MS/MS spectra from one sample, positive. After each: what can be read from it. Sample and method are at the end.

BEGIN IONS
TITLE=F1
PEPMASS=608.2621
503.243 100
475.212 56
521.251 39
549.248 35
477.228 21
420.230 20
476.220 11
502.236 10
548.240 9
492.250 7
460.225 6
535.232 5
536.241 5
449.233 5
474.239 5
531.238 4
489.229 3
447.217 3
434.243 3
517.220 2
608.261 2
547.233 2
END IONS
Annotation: Mass differences fit C5H8O4 to 476.220. Formula candidates: C35H39NNaO7+ (100% of fragment height). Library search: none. RT 15.0 min.

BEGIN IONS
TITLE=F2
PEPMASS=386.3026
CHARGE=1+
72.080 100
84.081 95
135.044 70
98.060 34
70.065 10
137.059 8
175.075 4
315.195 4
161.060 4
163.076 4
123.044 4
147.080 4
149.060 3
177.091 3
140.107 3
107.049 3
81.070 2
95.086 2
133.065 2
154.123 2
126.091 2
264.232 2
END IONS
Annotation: Tentatively the lipid FA 18:2;O amide of piperidine (C23H41NO2, [M+Na]+). This ion alone may not settle the call. RT 15.0 min.
Fragment ions: 70.065 = C4H8N+; 72.080 = C4H10N+; 84.081 = C5H10N+; 98.060 = C5H8NO+; 135.044 = C8H7O2+; 137.059 = C8H9O2+

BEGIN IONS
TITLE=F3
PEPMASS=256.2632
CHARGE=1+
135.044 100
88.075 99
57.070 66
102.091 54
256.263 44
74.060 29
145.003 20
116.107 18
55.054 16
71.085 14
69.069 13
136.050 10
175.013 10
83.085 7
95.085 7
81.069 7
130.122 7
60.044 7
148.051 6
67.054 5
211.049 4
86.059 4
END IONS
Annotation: Likely Palmitamide, CCCCCCCCCCCCCCCC(N)=O or a close isomer (C16H33NO, [M+H]+). RT 15.1 min.
Fragment ions: 55.054 = C4H7+; 57.070 = C4H9+; 60.044 = C2H6NO+; 67.054 = C5H7+; 69.069 = C5H9+; 71.085 = C5H11+; 74.060 = C3H8NO+; 81.069 = C6H9+; 83.085 = C6H11+; 86.059 = C4H8NO+; 88.075 = C4H10NO+; 95.085 = C7H11+; 102.091 = C5H12NO+; 116.107 = C6H14NO+; 130.122 = C7H16NO+; 256.263 = precursor
Possible structures for C16H33NO [M+H]+ (probability): Palmitamide, CCCCCCCCCCCCCCCC(N)=O, p=0.73; not listed, p=0.27

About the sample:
Species: Piper
MS platform: Orbitrap ID-X
Study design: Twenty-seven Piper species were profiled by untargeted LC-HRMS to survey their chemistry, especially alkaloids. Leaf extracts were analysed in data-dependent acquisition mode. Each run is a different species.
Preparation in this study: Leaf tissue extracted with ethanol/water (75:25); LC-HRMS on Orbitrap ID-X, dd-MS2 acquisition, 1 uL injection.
Method: LC-HRMS Orbitrap ID-X, dd-MS2, 1 uL injection
Material: leaf
Extract: ethanol/water 75:25
Dataset: Piper Plants LC-HRMS Screening
